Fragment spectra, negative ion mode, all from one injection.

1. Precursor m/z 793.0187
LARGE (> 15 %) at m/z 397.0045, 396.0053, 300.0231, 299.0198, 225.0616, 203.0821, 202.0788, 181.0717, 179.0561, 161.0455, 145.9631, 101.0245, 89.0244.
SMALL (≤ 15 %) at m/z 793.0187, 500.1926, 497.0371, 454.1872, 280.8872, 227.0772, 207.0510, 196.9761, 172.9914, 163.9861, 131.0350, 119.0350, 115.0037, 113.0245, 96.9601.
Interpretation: The ion at 396.0053 would be the monomer if this is a proton-bound dimer. Low-mass fragments fit 161.0455 C6H9O5-, 131.0350 C5H7O4-, 119.0350 C4H7O4-, 115.0037 C4H3O4-, 113.0245 C5H5O3-, 101.0245 C4H5O3-, 89.0244 C3H5O3-. Often a marker: 161.0455 (hexose fragment), 89.0244 (lactate); isomers are possible. Formula: undetermined. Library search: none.

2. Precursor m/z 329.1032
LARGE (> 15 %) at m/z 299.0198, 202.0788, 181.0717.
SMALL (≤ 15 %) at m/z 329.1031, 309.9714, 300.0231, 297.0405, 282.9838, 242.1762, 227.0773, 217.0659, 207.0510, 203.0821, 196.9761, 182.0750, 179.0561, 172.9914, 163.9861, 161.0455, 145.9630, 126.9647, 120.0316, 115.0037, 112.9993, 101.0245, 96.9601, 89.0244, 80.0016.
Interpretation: Tentative composition C18H17O6-.

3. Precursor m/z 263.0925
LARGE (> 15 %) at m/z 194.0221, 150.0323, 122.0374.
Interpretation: Ion C14H15O5-, likely [M-H]- of C14H16O5; structure open.
Structure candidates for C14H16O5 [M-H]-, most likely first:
- CC(C)=CCOc1c(C)c(O)c2c(c1O)COC2=O (in silico) 8%
- CC(C)=CCOc1cc2c(c(O)c1C)C(=O)OC2O (in silico) 3%
- other 89%
Peak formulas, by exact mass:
- 122.0374 C7H6O2-•
- 150.0323 C8H6O3-•
- 194.0221 C9H6O5-•

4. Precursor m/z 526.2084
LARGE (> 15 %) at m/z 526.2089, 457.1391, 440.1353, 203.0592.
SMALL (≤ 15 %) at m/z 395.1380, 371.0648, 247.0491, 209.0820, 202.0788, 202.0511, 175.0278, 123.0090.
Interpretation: Ranked ion formulas (unconfirmed): C28H32NO9- 0.90. If right, neutral C28H33NO9, [M-H]-. Assuming C28H32NO9-: assigned ions: 440.1353 C23H22NO8-, 209.0820 C11H13O4-, 202.0511 C11H8NO3-. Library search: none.

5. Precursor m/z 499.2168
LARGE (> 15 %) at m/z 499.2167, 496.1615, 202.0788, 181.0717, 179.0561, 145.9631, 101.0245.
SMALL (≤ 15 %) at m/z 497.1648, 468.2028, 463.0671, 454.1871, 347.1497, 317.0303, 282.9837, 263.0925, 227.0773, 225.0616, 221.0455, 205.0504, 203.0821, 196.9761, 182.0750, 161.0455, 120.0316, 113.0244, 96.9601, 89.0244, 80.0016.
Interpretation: Low-mass fragments fit 161.0455 C6H9O5-, 113.0244 C5H5O3-, 101.0245 C4H5O3-, 89.0244 C3H5O3-. Formula: undetermined. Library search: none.

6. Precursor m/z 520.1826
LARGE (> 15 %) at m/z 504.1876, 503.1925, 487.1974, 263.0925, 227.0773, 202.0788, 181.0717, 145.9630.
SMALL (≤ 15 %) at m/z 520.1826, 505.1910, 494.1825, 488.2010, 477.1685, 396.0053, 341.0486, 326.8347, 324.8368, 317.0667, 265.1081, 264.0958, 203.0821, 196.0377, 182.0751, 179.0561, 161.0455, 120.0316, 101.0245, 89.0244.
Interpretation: Ranked ion formulas (unconfirmed): C25H30NO11- 0.77. If right, neutral C25H31NO11, [M-H]-. Assuming C25H30NO11-: fragment formulas: 317.0667 C16H13O7-, 265.1081 C14H17O5-, 263.0925 C14H15O5-, 227.0773 C7H15O8-, 181.0717 C6H13O6-, 179.0561 C6H11O6-, 161.0455 C6H9O5-, 101.0245 C4H5O3-, 89.0244 C3H5O3-. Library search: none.

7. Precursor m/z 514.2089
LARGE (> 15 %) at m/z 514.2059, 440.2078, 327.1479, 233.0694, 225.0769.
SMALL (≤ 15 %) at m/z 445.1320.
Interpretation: Tentative composition C27H32NO9-. Another ion of the same compound would help confirm this.
Peak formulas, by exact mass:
- 225.0769 C11H13O5-
- 233.0694 C12H11NO4-•
- 327.1479 C19H21NO4-•
- 440.2078 C25H30NO6-
- 514.2059 C27H32NO9- precursor

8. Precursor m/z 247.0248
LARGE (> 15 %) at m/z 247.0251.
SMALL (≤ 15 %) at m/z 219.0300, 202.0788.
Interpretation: Ion C12H7O6-, likely [M-H]- of C12H8O6; structure open.
Peak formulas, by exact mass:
- 219.0300 C11H7O5-
- 247.0251 C12H7O6- precursor

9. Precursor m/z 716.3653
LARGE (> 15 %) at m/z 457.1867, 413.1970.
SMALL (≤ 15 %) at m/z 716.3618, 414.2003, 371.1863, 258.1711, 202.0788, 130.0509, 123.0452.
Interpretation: Ranked ion formulas (unconfirmed): C38H54NO12- 0.78. If right, neutral C38H55NO12, [M-H]-. Assuming C38H54NO12-: main product ions: 457.1867 C25H29O8-, 413.1970 C24H29O6-, 371.1863 C22H27O5-, 258.1711 C13H24NO4-. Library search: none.

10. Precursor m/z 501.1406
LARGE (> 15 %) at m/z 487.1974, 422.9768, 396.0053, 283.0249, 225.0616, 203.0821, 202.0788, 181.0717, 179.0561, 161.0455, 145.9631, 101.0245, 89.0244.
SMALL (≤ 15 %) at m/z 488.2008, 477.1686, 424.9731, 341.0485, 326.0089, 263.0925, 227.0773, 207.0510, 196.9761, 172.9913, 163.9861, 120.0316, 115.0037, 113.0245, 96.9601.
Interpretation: Ranked ion formulas (unconfirmed): C25H25O11- 0.75. If right, neutral C25H26O11, [M-H]-. Assuming C25H25O11-: fragments: 263.0925 C14H15O5-, 227.0773 C7H15O8-, 225.0616 C7H13O8-, 207.0510 C7H11O7-, 181.0717 C6H13O6-, 179.0561 C6H11O6-, 161.0455 C6H9O5-, 115.0037 C4H3O4-, 113.0245 C5H5O3-, 101.0245 C4H5O3-, 89.0244 C3H5O3-. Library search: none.

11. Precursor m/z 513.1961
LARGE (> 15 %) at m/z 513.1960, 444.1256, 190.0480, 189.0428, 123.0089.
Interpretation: Tentative composition C27H30NO9-. What was isolated is the M+1 isotope of that ion.

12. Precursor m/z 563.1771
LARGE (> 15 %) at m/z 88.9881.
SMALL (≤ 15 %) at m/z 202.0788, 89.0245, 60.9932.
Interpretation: Tentative composition C27H31O13-.
Peak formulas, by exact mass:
- 60.9932 CHO3-
- 88.9881 C2HO4-
- 89.0245 C3H5O3-

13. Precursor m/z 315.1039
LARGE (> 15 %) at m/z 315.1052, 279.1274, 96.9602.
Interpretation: Tentative composition C12H24ClO5S-.
Peak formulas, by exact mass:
- 96.9602 HO4S-
- 279.1274 C12H23O5S-
- 315.1052 C12H24ClO5S- precursor

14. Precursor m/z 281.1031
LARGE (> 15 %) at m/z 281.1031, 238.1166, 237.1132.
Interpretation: Ion C14H17O6-, likely [M-H]- of C14H18O6; structure open.
Peak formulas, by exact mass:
- 237.1132 C13H17O4-
- 281.1031 C14H17O6- precursor

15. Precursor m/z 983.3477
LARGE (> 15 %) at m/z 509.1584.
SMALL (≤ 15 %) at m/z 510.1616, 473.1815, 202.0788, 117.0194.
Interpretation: Tentative composition C50H60ClO18-. Another ion of the same compound would help confirm this.
Peak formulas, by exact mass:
- 473.1815 C25H29O9-
- 509.1584 C25H30ClO9-

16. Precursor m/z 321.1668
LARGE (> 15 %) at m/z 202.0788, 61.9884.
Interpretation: Tentative composition C13H25N2O7-.

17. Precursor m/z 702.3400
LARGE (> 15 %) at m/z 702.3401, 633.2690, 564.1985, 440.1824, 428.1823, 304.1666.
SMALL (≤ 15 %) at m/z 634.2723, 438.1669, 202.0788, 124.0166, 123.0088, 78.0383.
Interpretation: Ranked ion formulas (unconfirmed): C40H52N3O4S2- 0.58. If right, neutral C40H53N3O4S2, [M-H]-. Assuming C40H52N3O4S2-: fragments: 564.1985 C30H34N3O4S2-, 440.1824 C24H30N3OS2-, 438.1669 C24H28N3OS2-, 304.1666 C16H22N3O3-, 78.0383 C2H8NS-. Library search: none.

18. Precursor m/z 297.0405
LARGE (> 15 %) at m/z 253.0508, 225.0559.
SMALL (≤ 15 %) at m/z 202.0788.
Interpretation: Ion C16H9O6-, likely [M-H]- of C16H10O6; structure open.
Structure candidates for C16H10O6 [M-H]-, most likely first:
- 3,8-dihydroxy-1-methylanthraquinone-2-carboxylic acid, Cc1c(C(=O)O)c(O)cc2c1C(=O)c1c(O)cccc1C2=O 8%
- Cc1c(O)c(C(=O)O)cc2c1C(=O)c1c(O)cccc1C2=O 6%
- other 86%
Peak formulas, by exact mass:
- 225.0559 C14H9O3-
- 253.0508 C15H9O4-

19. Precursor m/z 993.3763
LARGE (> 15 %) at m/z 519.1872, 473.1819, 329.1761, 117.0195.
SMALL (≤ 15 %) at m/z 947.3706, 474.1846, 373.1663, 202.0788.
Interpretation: Tentative composition C51H61O20-. Another ion of the same compound would help confirm this.
Peak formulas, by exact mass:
- 117.0195 C4H5O4-
- 329.1761 C20H25O4-
- 473.1819 C25H29O9-
- 519.1872 C26H31O11-
- 947.3706 C50H59O18-
